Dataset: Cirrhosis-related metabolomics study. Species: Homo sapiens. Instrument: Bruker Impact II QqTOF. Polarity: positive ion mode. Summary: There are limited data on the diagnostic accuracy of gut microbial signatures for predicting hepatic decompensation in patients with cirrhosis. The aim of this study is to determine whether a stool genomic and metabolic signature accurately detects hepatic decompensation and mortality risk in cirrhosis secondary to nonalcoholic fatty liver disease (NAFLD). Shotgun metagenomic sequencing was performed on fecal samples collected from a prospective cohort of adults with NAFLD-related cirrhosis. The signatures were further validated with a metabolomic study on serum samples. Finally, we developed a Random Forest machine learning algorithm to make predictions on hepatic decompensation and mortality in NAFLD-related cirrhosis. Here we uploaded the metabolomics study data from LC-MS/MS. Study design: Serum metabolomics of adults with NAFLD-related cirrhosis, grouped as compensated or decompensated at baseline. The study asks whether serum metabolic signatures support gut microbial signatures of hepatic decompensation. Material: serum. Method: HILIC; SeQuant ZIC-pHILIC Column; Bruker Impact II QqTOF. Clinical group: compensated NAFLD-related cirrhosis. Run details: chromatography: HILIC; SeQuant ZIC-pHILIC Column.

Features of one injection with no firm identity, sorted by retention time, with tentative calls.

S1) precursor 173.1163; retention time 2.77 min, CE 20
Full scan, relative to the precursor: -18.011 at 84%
(67.0546, 98.0) (C5H7+ (C4H10O3 lost))
(88.0385, 64.1)
(95.0852, 65.1) (C7H11+ (C2H6O3 lost))
(109.1011, 100.0) (C8H13+ (CH2O2 + H2O lost))
Assignment: C9H17O3+; most likely C9H16O3 as [M+H]+. No structure assigned.
Candidates for C9H16O3 [M+H]+, with the chance of each: Hexacyclonate, O=C(O)CC1(CO)CCCCC1 0.39; none of these 0.61

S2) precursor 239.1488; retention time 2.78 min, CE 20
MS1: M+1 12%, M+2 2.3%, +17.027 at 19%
(72.0805, 12.3)
(89.0596, 100.0) (C4H9O2+ (C6H14O4 lost))
(133.0851, 42.0) (C6H13O3+ (C4H10O3 lost))
(181.0857, 62.6)
(224.1651, 11.8)
Assignment: Tentatively pentaethylene glycol, OCCOCCOCCOCCOCCO (C10H22O6, [M+H]+).
Candidates for C10H22O6 [M+H]+, with the chance of each: pentaethylene glycol, OCCOCCOCCOCCOCCO 0.65; none of these 0.35

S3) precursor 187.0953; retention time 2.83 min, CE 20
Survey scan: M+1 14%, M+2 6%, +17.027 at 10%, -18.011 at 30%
(101.0593, 69.0) (C5H9O2+ (C4H6O2 lost))
(109.0643, 64.0) (C7H9O+ (C2H6O3 lost))
(123.0807, 100.0) (C8H11O+ (CH2O2 + H2O lost))
Assignment: C9H15O4+; most likely C9H14O4 as [M+H]+. No structure assigned. This scan alone may not settle the call.

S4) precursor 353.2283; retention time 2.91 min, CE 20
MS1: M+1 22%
(79.0541, 36.0) (C6H7+)
(81.0698, 100.0) (C6H9+)
(87.0440, 82.0) (C4H7O2+)
(93.0693, 40.5) (C7H9+)
(95.0864, 39.8) (C7H11+)
(99.0814, 36.0) (C6H11O+)
(103.0394, 65.0) (C4H7O3+)
(107.0492, 90.6) (C7H7O+)
(109.0648, 62.4) (C7H9O+)
(115.0387, 76.1) (C5H7O3+)
(121.0646, 91.4) (C8H9O+)
(151.1125, 59.3) (C10H15O+)
(203.1417, 37.2) (C14H19O+ (C6H14O4 lost))
(333.2050, 42.4)
(351.2177, 60.9)
Assignment: Tentative composition C20H33O5+. This scan alone may not settle the call.

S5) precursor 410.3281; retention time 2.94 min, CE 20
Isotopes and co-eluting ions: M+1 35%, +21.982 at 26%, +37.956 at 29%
(95.0866, 11.1) (C7H11+)
(121.1013, 9.7) (C9H13+)
(141.0528, 17.8) (C7H9O3+)
(155.0106, 15.9)
(313.2751, 15.7) (C19H37O3+ (C5H7NO lost))
(355.2623, 10.7)
(357.2782, 100.0) (C24H37O2+ (2 H2O + NH3 lost))
(358.2820, 30.2)
(359.2195, 12.6)
(373.2758, 15.3)
Assignment: Tentatively Deoxycholic acid, CC(CCC(=O)O)C1CCC2C3CCC4CC(O)CCC4(C)C3CC(O)C12C or a related isomer (C24H40O4, [M+NH4]+).
Candidates for C24H40O4 [M+NH4]+, with the chance of each: Isodeoxycholic acid, CC(CCC(=O)O)C1CCC2C3C(O)CC4CCCCC4(C)C3CC(O)C12C 0.05; Deoxycholic acid, CC(CCC(=O)O)C1CCC2C3CCC4CC(O)CCC4(C)C3CC(O)C12C 0.05; ChenoDeoxyCholic acid, CC(CCC(=O)O)C1CCC2C3C(O)CC4CC(O)CCC4(C)C3CCC12C 0.04; Hyodeoxycholic acid, CC(CCC(=O)O)C1CCC2C3CC(O)C4CC(O)CCC4(C)C3CCC12C 0.03; CCC1C(O)C2C3CCC(C(C)CCC(=O)O)C3CCC2C2CCC(O)CC12 0.03; none of these 0.80

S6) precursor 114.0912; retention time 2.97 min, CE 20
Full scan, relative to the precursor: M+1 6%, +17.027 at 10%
(69.0703, 12.4) (C5H9+ (CH3NO lost))
(70.0650, 7.8) (C4H8N+ (C2H4O lost))
(114.0916, 100.0) (C6H12NO+ (precursor))
Assignment: Composition C6H12NO+; not identified further.
Candidates for C6H11NO [M+H]+, with the chance of each: 2,4,5-trimethyl-2,5-dihydro-1,3-oxazole, CC1=NC(C)OC1C 0.11; none of these 0.89

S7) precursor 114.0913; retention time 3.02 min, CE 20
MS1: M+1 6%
(69.0703, 10.4) (C5H9+ (CH3NO lost))
(79.0537, 9.2) (C6H7+ (H2O + NH3 lost))
(96.0803, 7.4) (C6H10N+ (H2O lost))
(114.0915, 100.0) (C6H12NO+ (precursor))
Assignment: [M+H]+ of C6H11NO, probably Caprolactam, OC1=NCCCCC1.
Candidates for C6H11NO [M+H]+, with the chance of each: Caprolactam, OC1=NCCCCC1 0.71; none of these 0.29

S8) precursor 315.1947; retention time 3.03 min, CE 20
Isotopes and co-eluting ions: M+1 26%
(71.0488, 12.6) (C4H7O+)
(71.0857, 21.5) (C5H11+)
(83.0852, 12.5) (C6H11+)
(87.0439, 23.4) (C4H7O2+)
(91.0543, 31.3) (C7H7+)
(105.0695, 15.0) (C8H9+)
(107.0489, 30.9) (C7H7O+)
(115.0389, 14.2) (C5H7O3+)
(117.0703, 14.9) (C9H9+ (C11H18O3 lost))
(129.0694, 39.4) (C10H9+ (C10H18O3 lost))
(131.0857, 14.3) (C10H11+ (C10H16O3 lost))
(145.0637, 15.6) (C10H9O+ (C10H18O2 lost))
(269.1273, 14.7)
(315.1942, 100.0) (C20H27O3+ (precursor))
Assignment: Tentative composition C20H27O3+.

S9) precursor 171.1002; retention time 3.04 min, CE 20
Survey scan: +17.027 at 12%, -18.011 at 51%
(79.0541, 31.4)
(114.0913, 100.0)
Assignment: Composition C9H15O3+; not identified further. This scan alone may not settle the call. Much of the strong signal is not assigned to this ion.

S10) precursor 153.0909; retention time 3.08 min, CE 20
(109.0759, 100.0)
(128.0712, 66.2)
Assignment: Composition C9H13O2+; not identified further. This scan alone may not settle the call. Much of the strong signal is not assigned to this ion.

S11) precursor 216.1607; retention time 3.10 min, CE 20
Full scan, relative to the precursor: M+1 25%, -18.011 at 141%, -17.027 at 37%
(69.0701, 100.0) (C5H9+ (C6H13NO3 lost))
(198.1489, 93.6) (C11H20NO2+ (H2O lost))
Assignment: Composition C11H22NO3+; not identified further. This scan alone may not settle the call.

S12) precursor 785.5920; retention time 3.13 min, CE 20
(87.0435, 15.0) (C4H7O2+)
(87.0800, 18.1) (C5H11O+)
(89.0595, 84.8)
(101.0597, 28.9) (C5H9O2+)
(103.0754, 34.4) (C5H11O2+)
(133.0859, 59.2)
(145.1208, 17.0) (C8H17O2+)
(147.1019, 34.5) (C7H15O3+)
(159.1378, 16.1) (C9H19O2+)
(177.1123, 21.6)
(191.1272, 24.5) (C9H19O4+)
(205.1429, 16.6) (C10H21O4+)
(357.2781, 100.0) (C24H37O2+)
(358.2838, 40.7)
(375.2887, 31.5) (C24H39O3+)
(785.5901, 37.2) (C48H81O8+ (precursor))
Assignment: Tentative composition C48H81O8+. This scan alone may not settle the call. The spectrum may be mixed.

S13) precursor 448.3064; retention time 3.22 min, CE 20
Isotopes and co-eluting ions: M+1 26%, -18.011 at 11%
(155.0101, 16.6)
(263.2361, 15.2) (C18H31O+ (C8H11NO4 lost))
(309.2568, 31.6) (C23H33+ (C3H9NO5 lost))
(337.2488, 23.0) (C24H33O+ (C2H9NO4 lost))
(337.2732, 44.8) (C21H37O3+ (C5H5NO2 lost))
(355.2633, 24.8) (C24H35O2+ (C2H7NO3 lost))
(412.2824, 13.7) (C26H38NO3+ (2 H2O lost))
(416.3138, 14.1)
(417.2405, 22.4)
(430.2977, 17.4) (C26H40NO4+ (H2O lost))
(448.3062, 100.0) (C26H42NO5+ (precursor))
Assignment: Tentative composition C26H42NO5+. This spectrum alone may not be enough to confirm it.

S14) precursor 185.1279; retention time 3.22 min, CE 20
(98.0603, 27.5) (C5H8NO+ (C4H9NO lost))
(100.0751, 10.3) (C5H10NO+ (C4H7NO lost))
(126.0917, 100.0) (C7H12NO+ (C2H5NO lost))
Assignment: Tentatively N-[3-(2-oxopyrrolidin-1-yl)propyl]acetamide, CC(=O)NCCCN1CCCC1=O (C9H16N2O2, [M+H]+).
Candidates for C9H16N2O2 [M+H]+, with the chance of each: N-[3-(2-oxopyrrolidin-1-yl)propyl]acetamide, CC(=O)NCCCN1CCCC1=O 0.70; none of these 0.30

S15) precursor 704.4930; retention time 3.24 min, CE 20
(73.0290, 16.5) (C3H5O2+)
(87.0811, 21.8) (C5H11O+)
(89.0594, 100.0)
(101.0971, 20.2) (C6H13O+)
(103.0758, 63.2) (C5H11O2+)
(133.0859, 75.3)
(147.1020, 26.6) (C7H15O3+)
(159.1375, 17.9) (C9H19O2+)
(161.1174, 21.1) (C8H17O3+)
(177.1113, 27.4)
(191.1279, 25.8) (C9H19O4+)
(205.1429, 21.3) (C10H21O4+)
(315.1328, 37.2)
(333.1444, 28.6) (C22H21O3+)
(704.4934, 18.9) (C37H70NO11+ (precursor))
Assignment: Tentative composition C37H70NO11+. This spectrum alone may not be enough to confirm it. The spectrum may be mixed.

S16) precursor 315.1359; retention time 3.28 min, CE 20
(91.0552, 41.7) (C7H7+)
(107.0488, 35.2) (C7H7O+)
(129.0696, 44.6) (C10H9+ (C7H10N2O4 lost))
(227.1157, 34.4) (C14H15N2O+ (C3H4O3 lost))
(255.1138, 30.3) (C15H15N2O2+ (C2H4O2 lost))
(269.1272, 60.6) (C16H17N2O2+ (CH2O2 lost))
(297.1231, 42.6) (C17H17N2O3+ (H2O lost))
(315.1338, 100.0) (C17H19N2O4+ (precursor))
Assignment: Tentative composition C17H19N2O4+.
Candidates for C17H18N2O4 [M+H]+, with the chance of each: CCOc1ccc(C=NNC(=O)C(O)c2ccccc2)c(O)c1 0.10; CCOc1cc(C=NNC(=O)C(O)c2ccccc2)ccc1O 0.04; none of these 0.86

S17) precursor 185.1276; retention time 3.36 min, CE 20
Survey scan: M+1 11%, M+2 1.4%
(98.0601, 20.2) (C5H8NO+ (C4H9NO lost))
(100.0755, 7.5) (C5H10NO+ (C4H7NO lost))
(125.1073, 13.8) (C7H13N2+ (C2H4O2 lost))
(126.0913, 100.0) (C7H12NO+ (piece *CCCN1CCCC1=O))
(127.0949, 8.8)
(143.1179, 14.9) (C7H15N2O+ (C2H2O lost))
(185.1283, 9.3) (C9H17N2O2+ (precursor))
Assignment: [M+H]+ of C9H16N2O2, probably N-[3-(2-oxopyrrolidin-1-yl)propyl]acetamide, CC(=O)NCCCN1CCCC1=O.
Candidates for C9H16N2O2 [M+H]+, with the chance of each: N-[3-(2-oxopyrrolidin-1-yl)propyl]acetamide, CC(=O)NCCCN1CCCC1=O 0.77; none of these 0.23

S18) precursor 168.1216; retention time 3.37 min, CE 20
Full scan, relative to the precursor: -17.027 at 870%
(89.0596, 100.0) (C4H9O2+ (piece *CCOCCO))
(107.0701, 3.6)
(133.0863, 6.4) (C6H13O3+ (H2O + NH3 lost))
(151.0964, 19.3) (C6H15O4+ (NH3 lost))
Assignment: [M+NH4]+ of C6H14O4, probably Triethylene glycol, OCCOCCOCCO.
Candidates for C6H14O4 [M+NH4]+, with the chance of each: Triethylene glycol, OCCOCCOCCO 0.81; none of these 0.19

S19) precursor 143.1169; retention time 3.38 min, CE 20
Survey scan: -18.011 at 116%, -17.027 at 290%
(98.0600, 34.8) (C5H8NO+ (C2H7N lost))
(126.0916, 100.0) (C7H12NO+ (NH3 lost))
Assignment: C7H15N2O+; most likely C7H14N2O as [M+H]+. No structure assigned.

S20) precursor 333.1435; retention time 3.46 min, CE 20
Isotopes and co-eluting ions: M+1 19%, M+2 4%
(96.0443, 11.1) (C5H6NO+)
(101.0233, 5.9) (C4H5O3+)
(136.0757, 20.3) (C8H10NO+ (C9H11NO4 lost))
(138.0547, 9.6) (C7H8NO2+ (C10H13NO3 lost))
(148.0753, 10.4) (C9H10NO+ (C8H11NO4 lost))
(162.0909, 10.4) (C10H12NO+ (C7H9NO4 lost))
(174.0907, 23.2) (C11H12NO+ (C6H9NO4 lost))
(188.0709, 6.4) (C11H10NO2+ (C6H11NO3 lost))
(190.0857, 18.0) (C11H12NO2+ (C6H9NO3 lost))
(191.0818, 13.9) (C10H11N2O2+ (C7H10O3 lost))
(212.0925, 6.6) (C10H14NO4+ (C7H7NO lost))
(215.1170, 9.0) (C13H15N2O+ (C4H6O4 lost))
(216.1026, 15.7) (C13H14NO2+ (C4H7NO3 lost))
(231.1125, 10.7) (C13H15N2O2+ (C4H6O3 lost))
(233.1291, 8.6) (C13H17N2O2+ (C4H4O3 lost))
(291.1347, 6.9) (C15H19N2O4+ (C2H2O lost))
(315.1335, 17.3) (C17H19N2O4+ (H2O lost))
(333.1442, 100.0) (C17H21N2O5+ (precursor))
Assignment: Tentative composition C17H21N2O5+. This scan alone may not settle the call.

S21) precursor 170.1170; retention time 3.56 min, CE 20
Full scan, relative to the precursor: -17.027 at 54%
(70.0661, 20.7) (C4H8N+ (C5H8O2 lost))
(86.0602, 67.3) (C4H8NO+ (C5H8O lost))
(89.0598, 100.0)
Assignment: Tentative composition C9H16NO2+. This scan alone may not settle the call.

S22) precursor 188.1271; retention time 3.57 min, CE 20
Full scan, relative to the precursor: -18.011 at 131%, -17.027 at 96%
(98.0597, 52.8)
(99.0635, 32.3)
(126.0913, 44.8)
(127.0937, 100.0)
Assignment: Tentative composition C9H18NO3+. Another ion of the same compound would help confirm this. Much of the strong signal is not assigned to this ion.

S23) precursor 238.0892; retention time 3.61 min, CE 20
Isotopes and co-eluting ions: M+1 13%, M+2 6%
(70.0285, 8.1) (C3H4NO+ (C9H12OS lost))
(76.0212, 6.6) (C2H6NS+ (C10H10O2 lost))
(86.0061, 14.3) (C3H4NS+ (C9H12O2 lost))
(86.9901, 12.5) (C3H3OS+ (C9H13NO lost))
(88.0396, 46.6) (C3H6NO2+ (C9H10S lost))
(91.0539, 4.1) (C7H7+ (C5H9NO2S lost))
(105.0006, 4.5) (C3H5O2S+ (C9H11N lost))
(107.0855, 24.0) (C8H11+ (C4H5NO2S lost))
(119.0854, 28.5) (C9H11+ (C3H5NO2S lost))
(132.0116, 4.0) (C4H6NO2S+ (C8H10 lost))
(134.0967, 100.0) (C9H12N+ (C3H4O2S lost))
(135.0993, 6.9)
(145.0879, 15.3)
(146.0969, 10.3) (C10H12N+ (C2H4O2S lost))
(149.0415, 3.4)
(151.0587, 11.8) (C9H11S+ (C3H5NO2 lost))
(192.0844, 16.7) (C11H14NS+ (CH2O2 lost))
(238.0897, 80.0) (C12H16NO2S+ (precursor))
Assignment: Tentatively 2-(3,4-dimethylphenyl)-1,3-thiazolidine-4-carboxylic acid, Cc1ccc(C2NC(C(=O)O)CS2)cc1C or a related isomer (C12H15NO2S, [M+H]+).
Candidates for C12H15NO2S [M+H]+, with the chance of each: 2-(3,5-dimethylphenyl)-1,3-thiazolidine-4-carboxylic acid, Cc1cc(C)cc(C2NC(C(=O)O)CS2)c1 0.30; 2-(3,4-dimethylphenyl)-1,3-thiazolidine-4-carboxylic acid, Cc1ccc(C2NC(C(=O)O)CS2)cc1C 0.27; 2-(2,5-dimethylphenyl)-1,3-thiazolidine-4-carboxylic acid, Cc1ccc(C)c(C2NC(C(=O)O)CS2)c1 0.03; none of these 0.40

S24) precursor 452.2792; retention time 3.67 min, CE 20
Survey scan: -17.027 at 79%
(95.0850, 15.6) (C7H11+)
(98.9841, 16.3) (H4O4P+)
(109.1012, 7.6) (C8H13+)
(121.1021, 8.2) (C9H13+)
(123.1167, 7.8) (C9H15+)
(155.0099, 62.8) (C3H8O5P+)
(173.0198, 21.4) (C3H10O6P+)
(263.2371, 24.9) (C18H31O+ (C3H12NO6P lost))
(264.2401, 7.4)
(265.2510, 13.6) (C18H33O+ (C3H10NO6P lost))
(337.2725, 100.0)
(338.2766, 25.8)
(339.2899, 58.3)
(340.2922, 14.4)
(417.2398, 37.2) (C21H38O6P+ (H2O + NH3 lost))
(418.2434, 11.4)
(419.2542, 47.8)
(420.2573, 8.1)
Assignment: Tentative composition C21H43NO7P+.

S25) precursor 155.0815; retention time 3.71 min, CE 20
(67.0299, 9.8) (C3H3N2+ (C4H8O2 lost))
(70.0656, 12.8) (C4H8N+ pyrrolinium (proline/pyrrolidine immonium))
(82.0659, 21.4) (C5H8N+ (C2H3NO2 lost))
(100.0753, 35.2) (C5H10NO+ (C2HNO lost))
(109.0760, 100.0) (C6H9N2+ (CH2O2 lost))
(110.0786, 13.4)
(112.0755, 39.7) (C6H10NO+ (HNCO lost))
(128.0702, 86.2) (C6H10NO2+ (HCN lost))
(138.0912, 9.9)
Assignment: [M+H]+ of C7H10N2O2, probably 1-(cyanomethyl)pyrrolidine-2-carboxylic acid, N#CCN1CCCC1C(=O)O.
Candidates for C7H10N2O2 [M+H]+, with the chance of each: 1-(cyanomethyl)pyrrolidine-2-carboxylic acid, N#CCN1CCCC1C(=O)O 0.71; none of these 0.29
